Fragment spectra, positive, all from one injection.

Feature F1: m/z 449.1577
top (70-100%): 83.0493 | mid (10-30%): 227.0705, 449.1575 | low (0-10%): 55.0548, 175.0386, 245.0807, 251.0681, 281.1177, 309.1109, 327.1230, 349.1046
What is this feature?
[M+Na]+ of C24H26O7; a weak lead is Calipteryxin, CC=C(C)C(=O)OC1C(OC(=O)C=C(C)C)c2c(ccc3ccc(=O)oc23)OC1(C)C or something close to it. Class: Coumarins and derivatives. Confidence 0.52. RT 13.4 min.
Ranked candidates for C24H26O7 [M+Na]+: 0.17 CC=C(C)C(=O)OC1c2c(ccc3ccc(=O)oc23)OC(C)(C)C1OC(=O)C(C)=CC; 0.13 CC(C)=CC(=O)OC1c2c(ccc3ccc(=O)oc23)OC(C)(C)C1OC(=O)C=C(C)C; 0.10 Calipteryxin, CC=C(C)C(=O)OC1C(OC(=O)C=C(C)C)c2c(ccc3ccc(=O)oc23)OC1(C)C; 0.04 Decursidin, CC(C)=CC(=O)OC1c2cc3ccc(=O)oc3cc2OC(C)(C)C1OC(=O)C=C(C)C; 0.04 CCC=CC(=O)OC1c2c(ccc3ccc(=O)oc23)OC(C)(C)C1OC(=O)C=CCC; 0.52 none of these
Peak assignments: m/z 55.0548 C4H7+; m/z 83.0493 C5H7O+; m/z 227.0705 C14H11O3+; m/z 245.0807 C14H13O4+; m/z 251.0681 C14H12NaO3+; m/z 327.1230 C19H19O5+; m/z 349.1046 C19H18NaO5+; m/z 449.1575 C24H26NaO7+ precursor

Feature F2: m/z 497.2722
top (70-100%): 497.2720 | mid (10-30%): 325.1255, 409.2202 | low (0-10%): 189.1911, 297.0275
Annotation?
Best ion formula, uncertain: C24H42NaO9+. Class: Saccharolipids. Confidence 0.89. RT 13.9 min.
Ranked candidates for C24H42O9 [M+Na]+: 0.08 CCCCCCCCCC(=O)OC1C(OC(=O)C(C)C)C(O)OC(CO)C1OC(=O)C(C)C; 0.05 CC(C)CCCCCCC(=O)OC1C(OC(=O)C(C)C)C(O)OC(CO)C1OC(=O)C(C)C; 0.87 none of these
Peak assignments: m/z 325.1255 C14H22NaO7+; m/z 409.2202 C20H34NaO7+; m/z 497.2720 C24H42NaO9+ precursor

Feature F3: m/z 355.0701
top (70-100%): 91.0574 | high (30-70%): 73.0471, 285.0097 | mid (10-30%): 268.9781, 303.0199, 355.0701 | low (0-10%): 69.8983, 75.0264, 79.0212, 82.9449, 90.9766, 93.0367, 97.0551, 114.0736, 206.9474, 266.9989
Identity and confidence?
Likely siloxane background ion. Confidence 0.95. RT 17.7 min.

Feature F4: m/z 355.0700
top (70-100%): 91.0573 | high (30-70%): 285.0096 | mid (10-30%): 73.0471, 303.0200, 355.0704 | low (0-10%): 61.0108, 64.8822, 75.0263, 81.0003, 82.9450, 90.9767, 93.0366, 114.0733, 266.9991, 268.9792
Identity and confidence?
Likely siloxane background ion. Confidence 0.95. RT 18.2 min.

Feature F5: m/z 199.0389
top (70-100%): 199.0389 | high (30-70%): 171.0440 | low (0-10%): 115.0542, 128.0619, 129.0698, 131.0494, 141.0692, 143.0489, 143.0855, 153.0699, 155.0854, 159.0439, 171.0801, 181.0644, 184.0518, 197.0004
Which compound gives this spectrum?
Best ion formula, uncertain: C12H7O3+. Confidence 0.60. RT 14.7 min.
Ranked candidates for C12H6O3 [M+H]+: 0.07 Naphtho[1,2-b]furan-4,5-dione, O=C1C(=O)c2ccoc2-c2ccccc21; 0.06 dibenzofuran-1,2-dione, O=C1C=Cc2oc3ccccc3c2C1=O; 0.05 benzo[e][1]benzofuran-4,5-dione, O=C1C(=O)c2occc2-c2ccccc21; 0.04 1,8-Naphthalic anhydride, O=C1OC(=O)c2cccc3cccc1c23; 0.03 benzo[f][1]benzofuran-2,3-dione, O=C1Oc2cc3ccccc3cc2C1=O; 0.75 none of these
Peak assignments: m/z 115.0542 C9H7+; m/z 171.0440 C11H7O2+; m/z 199.0389 C12H7O3+ precursor

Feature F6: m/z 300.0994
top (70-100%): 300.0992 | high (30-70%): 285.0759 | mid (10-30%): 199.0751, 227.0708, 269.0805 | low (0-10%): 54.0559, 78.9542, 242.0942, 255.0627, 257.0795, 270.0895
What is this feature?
Candidate ion formulas, none certain: C18H15NNaO2+, score 0.10. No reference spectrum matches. RT 14.2 min.

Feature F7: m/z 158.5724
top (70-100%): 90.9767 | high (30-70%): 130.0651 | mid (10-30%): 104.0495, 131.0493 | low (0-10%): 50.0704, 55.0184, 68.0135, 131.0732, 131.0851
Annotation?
Formula: undetermined. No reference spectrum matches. RT 13.9 min.

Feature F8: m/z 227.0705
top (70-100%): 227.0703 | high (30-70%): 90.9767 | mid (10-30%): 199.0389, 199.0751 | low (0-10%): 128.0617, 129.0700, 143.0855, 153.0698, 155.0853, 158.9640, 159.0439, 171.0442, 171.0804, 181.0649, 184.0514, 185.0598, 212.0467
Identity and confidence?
The ion is C14H11O3+. RT 14.6 min.

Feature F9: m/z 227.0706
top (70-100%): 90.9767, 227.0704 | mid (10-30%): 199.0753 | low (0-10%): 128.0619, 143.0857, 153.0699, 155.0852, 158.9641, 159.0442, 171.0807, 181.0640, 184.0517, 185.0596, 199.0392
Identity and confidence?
The ion is C14H11O3+. RT 13.3 min.

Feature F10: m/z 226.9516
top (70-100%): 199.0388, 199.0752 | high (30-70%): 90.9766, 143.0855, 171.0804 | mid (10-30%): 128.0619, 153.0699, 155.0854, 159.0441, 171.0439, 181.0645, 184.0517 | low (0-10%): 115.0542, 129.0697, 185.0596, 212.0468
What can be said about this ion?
Formula: undetermined. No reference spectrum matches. RT 14.6 min.

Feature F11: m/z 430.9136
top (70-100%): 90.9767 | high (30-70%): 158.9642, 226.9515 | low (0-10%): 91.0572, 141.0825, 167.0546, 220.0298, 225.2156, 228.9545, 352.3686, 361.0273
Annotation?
Reads as salt cluster ion (C6H6O12Na7+). Confidence 0.84. RT 18.6 min.

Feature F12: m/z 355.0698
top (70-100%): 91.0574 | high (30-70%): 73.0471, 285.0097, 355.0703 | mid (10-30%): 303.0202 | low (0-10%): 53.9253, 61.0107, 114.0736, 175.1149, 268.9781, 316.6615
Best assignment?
Likely siloxane background ion. Confidence 0.95. RT 19.0 min.

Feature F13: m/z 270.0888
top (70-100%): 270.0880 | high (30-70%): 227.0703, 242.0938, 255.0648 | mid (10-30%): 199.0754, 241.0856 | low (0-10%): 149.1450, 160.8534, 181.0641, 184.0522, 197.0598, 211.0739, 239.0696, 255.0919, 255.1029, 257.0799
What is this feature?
Best ion formula, uncertain: C14H12N3O3+. RT 14.4 min.

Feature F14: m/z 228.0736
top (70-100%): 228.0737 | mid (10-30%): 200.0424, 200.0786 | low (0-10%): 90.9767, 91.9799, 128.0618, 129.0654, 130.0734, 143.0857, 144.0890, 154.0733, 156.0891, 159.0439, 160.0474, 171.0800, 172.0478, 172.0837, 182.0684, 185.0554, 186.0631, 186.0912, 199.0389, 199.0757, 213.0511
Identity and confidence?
The ion is C14H11O3+. The selected precursor is its M+1 isotope peak. RT 14.6 min.

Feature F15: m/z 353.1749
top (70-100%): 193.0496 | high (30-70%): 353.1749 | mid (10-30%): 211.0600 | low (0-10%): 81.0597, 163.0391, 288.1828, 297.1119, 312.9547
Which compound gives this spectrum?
C22H25O4+; most likely C22H24O4 as [M+H]+. No structure assigned. Confidence 0.72. RT 12.6 min.
Peak assignments: m/z 193.0496 C10H9O4+; m/z 297.1119 C18H17O4+; m/z 353.1749 C22H25O4+ precursor

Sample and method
Instrument: Q Exactive
Study design: Benchmarking dataset of NIH natural product library plates pooled and run on a Q Exactive. Runs vary in in-source fragmentation energy and MS2 collision energy. No biological groups are compared.
This injection: material: NIH natural products library pooled plates 8, 10, 18, 20, 28; run type: standard; method: ddMS2 collision energy 45 eV with in-source fragmentation
Title: IIN - Benchmarking dataset - NIH Natural Products - Dilutions and in-source fragmentation experiments
Tags: Benchmarking
Repository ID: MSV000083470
